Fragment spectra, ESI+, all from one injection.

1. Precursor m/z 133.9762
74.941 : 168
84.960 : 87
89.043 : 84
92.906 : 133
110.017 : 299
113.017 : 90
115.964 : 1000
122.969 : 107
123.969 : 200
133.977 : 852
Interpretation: Likely inorganic or metal-containing ion. Retention time: 883 s.

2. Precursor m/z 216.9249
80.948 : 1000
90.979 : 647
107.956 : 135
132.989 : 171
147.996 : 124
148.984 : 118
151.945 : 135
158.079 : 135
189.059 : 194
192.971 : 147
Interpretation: Probably not a sample metabolite as such: salt cluster ion, C2O2ClF3Na3+. Retention time: 858 s.

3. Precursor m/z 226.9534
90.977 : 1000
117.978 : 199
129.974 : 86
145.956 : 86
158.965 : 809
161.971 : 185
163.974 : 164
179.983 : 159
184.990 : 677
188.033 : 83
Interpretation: Likely inorganic or metal-containing ion. This scan alone may not settle the call. Retention time: 852 s.

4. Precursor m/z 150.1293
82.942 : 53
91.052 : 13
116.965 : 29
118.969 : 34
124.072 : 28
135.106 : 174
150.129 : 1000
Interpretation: Ion formula probably C10H16N+. This scan alone may not settle the call. Retention time: 849 s.
Annotated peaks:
  135.106 = C9H13N+•
  150.129 = C10H16N+ (precursor)

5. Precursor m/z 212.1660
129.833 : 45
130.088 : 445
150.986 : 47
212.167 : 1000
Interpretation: Ion C12H22NO2+, likely [M+H]+ of C12H21NO2; structure open. Retention time: 855 s.
Annotated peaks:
  130.088 = C6H12NO2+
  212.167 = C12H22NO2+ (precursor)

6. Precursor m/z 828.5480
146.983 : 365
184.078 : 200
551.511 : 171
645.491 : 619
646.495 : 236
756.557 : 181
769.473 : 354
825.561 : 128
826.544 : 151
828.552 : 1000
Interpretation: Ion formula probably C46H80NNaO8P+. This scan alone may not settle the call. Retention time: 844 s.
Annotated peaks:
  146.983 = C2H5NaO4P+
  184.078 = C12H10NO+
  828.552 = C46H80NNaO8P+ (precursor)

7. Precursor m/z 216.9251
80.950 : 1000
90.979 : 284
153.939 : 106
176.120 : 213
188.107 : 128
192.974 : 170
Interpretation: Probably not a sample metabolite as such: salt cluster ion, C2H2O4ClNa4+. Retention time: 820 s.

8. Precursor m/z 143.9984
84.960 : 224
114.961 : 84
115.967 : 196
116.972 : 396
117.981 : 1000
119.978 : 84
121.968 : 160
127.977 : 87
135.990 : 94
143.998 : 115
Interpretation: Likely inorganic or metal-containing ion. Retention time: 883 s.

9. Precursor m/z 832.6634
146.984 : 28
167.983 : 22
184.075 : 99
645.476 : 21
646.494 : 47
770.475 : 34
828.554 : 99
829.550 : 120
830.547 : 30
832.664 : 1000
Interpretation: Unassigned. Retention time: 813 s.

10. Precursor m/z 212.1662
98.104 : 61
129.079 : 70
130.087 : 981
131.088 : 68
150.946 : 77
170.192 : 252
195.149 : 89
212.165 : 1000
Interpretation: Ion C12H22NO2+, likely [M+H]+ of C12H21NO2; structure open. This scan alone may not settle the call. Retention time: 877 s.
Annotated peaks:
  130.087 = C6H12NO2+
  212.165 = C12H22NO2+ (precursor)
Possible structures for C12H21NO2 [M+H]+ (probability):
  1-(cyclohexylamino)cyclopentane-1-carboxylic acid, O=C(O)C1(NC2CCCCC2)CCCC1: 0.13
  cyclohexyl piperidine-2-carboxylate, O=C(OC1CCCCC1)C1CCCCN1: 0.04
  cyclohexyl piperidine-1-carboxylate, O=C(OC1CCCCC1)N1CCCCC1: 0.03
  other: 0.80

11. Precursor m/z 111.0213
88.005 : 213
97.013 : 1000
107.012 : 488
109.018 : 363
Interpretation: Ion formula probably C2H8O3P+. Retention time: 841 s.

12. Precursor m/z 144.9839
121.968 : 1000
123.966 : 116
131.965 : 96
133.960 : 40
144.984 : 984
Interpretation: Likely inorganic or metal-containing ion. Retention time: 842 s.

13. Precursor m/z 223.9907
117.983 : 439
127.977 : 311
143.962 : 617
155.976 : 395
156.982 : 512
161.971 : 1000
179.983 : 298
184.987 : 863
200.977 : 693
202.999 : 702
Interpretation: Likely inorganic or metal-containing ion. Retention time: 881 s.

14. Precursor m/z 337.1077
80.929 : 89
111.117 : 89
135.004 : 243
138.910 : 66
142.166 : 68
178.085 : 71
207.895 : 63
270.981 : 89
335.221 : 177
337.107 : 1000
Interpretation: Ion formula probably C18H18NaO5+. This scan alone may not settle the call. Retention time: 856 s.

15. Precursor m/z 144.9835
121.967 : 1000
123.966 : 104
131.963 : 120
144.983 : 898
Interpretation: Ion formula probably C5H2N2NaS+. This spectrum alone may not be enough to confirm it. Much of the strong signal is not assigned to this ion. Retention time: 811 s.

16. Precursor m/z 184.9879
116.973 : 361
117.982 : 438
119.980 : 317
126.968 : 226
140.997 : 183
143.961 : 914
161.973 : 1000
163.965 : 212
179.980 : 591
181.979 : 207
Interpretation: Likely inorganic or metal-containing ion. Retention time: 816 s.

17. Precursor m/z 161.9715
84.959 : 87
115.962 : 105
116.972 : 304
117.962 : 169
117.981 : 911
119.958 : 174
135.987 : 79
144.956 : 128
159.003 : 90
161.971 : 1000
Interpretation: Likely inorganic or metal-containing ion. This scan alone may not settle the call. Retention time: 882 s.

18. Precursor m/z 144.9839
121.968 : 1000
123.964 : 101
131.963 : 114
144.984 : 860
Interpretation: Ion formula probably C5H2N2NaS+. This spectrum alone may not be enough to confirm it. Much of the strong signal is not assigned to this ion. Retention time: 877 s.

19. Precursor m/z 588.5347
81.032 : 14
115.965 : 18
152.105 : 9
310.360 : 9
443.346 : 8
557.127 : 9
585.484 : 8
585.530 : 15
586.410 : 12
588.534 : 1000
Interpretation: The ion is C36H71NNaO3+. Another ion of the same compound would help confirm this. Retention time: 786 s.

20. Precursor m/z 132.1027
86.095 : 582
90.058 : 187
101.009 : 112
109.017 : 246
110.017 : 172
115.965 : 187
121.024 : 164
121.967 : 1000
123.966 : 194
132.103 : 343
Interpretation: The ion is C6H14NO2+. This scan alone may not settle the call. Much of the strong signal is not assigned to this ion. Retention time: 819 s.

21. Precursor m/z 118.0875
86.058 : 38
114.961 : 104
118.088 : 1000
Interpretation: Ion formula probably C5H12NO2+. This scan alone may not settle the call. Retention time: 784 s.

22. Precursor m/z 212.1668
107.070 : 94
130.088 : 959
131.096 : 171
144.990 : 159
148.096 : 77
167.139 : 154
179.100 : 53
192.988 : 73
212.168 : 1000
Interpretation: Ranked ion formulas (unconfirmed): C12H22NO2+ (30% of fragment height). By mass alone: 130.088 C6H12NO2+. Retention time: 792 s.

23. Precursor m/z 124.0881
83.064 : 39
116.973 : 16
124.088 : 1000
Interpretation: Ion formula probably C6H10N3+. This scan alone may not settle the call. Retention time: 830 s.

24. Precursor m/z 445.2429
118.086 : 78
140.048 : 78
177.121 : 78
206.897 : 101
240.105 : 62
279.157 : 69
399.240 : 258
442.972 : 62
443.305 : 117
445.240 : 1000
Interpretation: Neutral losses: CH2O2 to 399.240. By mass alone: 118.086 C5H12NO2+. Retention time: 868 s.

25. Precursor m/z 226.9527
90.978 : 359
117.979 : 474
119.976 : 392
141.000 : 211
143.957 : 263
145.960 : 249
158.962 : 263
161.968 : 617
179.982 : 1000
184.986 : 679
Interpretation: Likely inorganic or metal-containing ion. Retention time: 783 s.

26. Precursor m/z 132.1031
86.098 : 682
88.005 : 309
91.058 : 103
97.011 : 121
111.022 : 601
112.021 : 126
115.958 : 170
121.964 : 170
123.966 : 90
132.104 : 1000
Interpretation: Ion C6H14NO2+, likely [M+H]+ of C6H13NO2; structure open. Retention time: 786 s.

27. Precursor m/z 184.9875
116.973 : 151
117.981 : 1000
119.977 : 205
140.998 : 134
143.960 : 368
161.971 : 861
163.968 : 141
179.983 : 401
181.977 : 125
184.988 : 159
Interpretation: Likely inorganic or metal-containing ion. Retention time: 882 s.

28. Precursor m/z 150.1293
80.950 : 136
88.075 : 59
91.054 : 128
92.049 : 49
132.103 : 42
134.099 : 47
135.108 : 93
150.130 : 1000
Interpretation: Ion formula probably C10H16N+. This scan alone may not settle the call. Retention time: 785 s.

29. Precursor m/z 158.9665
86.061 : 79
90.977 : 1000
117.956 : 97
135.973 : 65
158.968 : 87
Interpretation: Likely inorganic or metal-containing ion. Retention time: 790 s.

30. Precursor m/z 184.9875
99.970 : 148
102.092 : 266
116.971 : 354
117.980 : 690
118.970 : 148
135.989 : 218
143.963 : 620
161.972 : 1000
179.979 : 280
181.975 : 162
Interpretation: Likely inorganic or metal-containing ion. Retention time: 850 s.

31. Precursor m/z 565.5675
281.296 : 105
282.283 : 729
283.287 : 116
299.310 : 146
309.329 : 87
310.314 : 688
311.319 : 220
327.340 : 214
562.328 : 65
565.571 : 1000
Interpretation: Tentatively N-[2-(hexadecanoylamino)ethyl]octadecanamide, CCCCCCCCCCCCCCCCCC(=O)NCCNC(=O)CCCCCCCCCCCCCCC or a related isomer (C36H72N2O2, [M+H]+). Retention time: 843 s.
Annotated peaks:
  281.296 = C18H37N2+
  282.283 = C18H36NO+
  299.310 = C18H39N2O+
  309.329 = C20H41N2+
  310.314 = C20H40NO+
  327.340 = C20H43N2O+
  565.571 = C36H73N2O2+ (precursor)
Possible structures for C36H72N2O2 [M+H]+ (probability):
  N-[2-(hexadecanoylamino)ethyl]octadecanamide, CCCCCCCCCCCCCCCCCC(=O)NCCNC(=O)CCCCCCCCCCCCCCC: 0.42
  other: 0.58

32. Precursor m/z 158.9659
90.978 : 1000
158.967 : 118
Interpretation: Probably not a sample metabolite as such: salt cluster ion, C2H2O4Na3+. This scan alone may not settle the call. Retention time: 821 s.

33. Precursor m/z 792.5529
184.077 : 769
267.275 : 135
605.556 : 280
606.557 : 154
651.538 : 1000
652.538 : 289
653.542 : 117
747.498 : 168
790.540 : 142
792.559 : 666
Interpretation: Ion formula probably C45H79NO8P+. Retention time: 872 s.

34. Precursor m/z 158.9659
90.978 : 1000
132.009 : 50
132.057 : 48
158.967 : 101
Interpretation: Probably not a sample metabolite as such: salt cluster ion, C2H2O4Na3+. This scan alone may not settle the call. Retention time: 857 s.

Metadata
Sample origin: Mus musculus
MS platform: maXis
Preparation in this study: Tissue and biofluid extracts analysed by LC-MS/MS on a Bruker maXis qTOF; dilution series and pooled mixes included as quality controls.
Sample: material: brain; treatment: poly I:C, Streptococcus
Study: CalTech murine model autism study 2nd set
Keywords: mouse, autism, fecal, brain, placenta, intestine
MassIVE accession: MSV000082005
